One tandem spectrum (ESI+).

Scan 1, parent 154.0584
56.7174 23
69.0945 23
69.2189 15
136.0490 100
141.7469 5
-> Likely Creatine, CN(CC(=O)O)C(=N)N (C4H9N3O2, [M+Na]+). Another ion of the same compound would help confirm this. Estimated probability 0.83. Retention time: 28.7 min.
Assigned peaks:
  136.0490: C4H7N3NaO+ (loss of H2O)

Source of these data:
Source: Homo sapiens
MS platform: 6545 Q-TOF LC/MS
Dose: 12 uL injection
Title: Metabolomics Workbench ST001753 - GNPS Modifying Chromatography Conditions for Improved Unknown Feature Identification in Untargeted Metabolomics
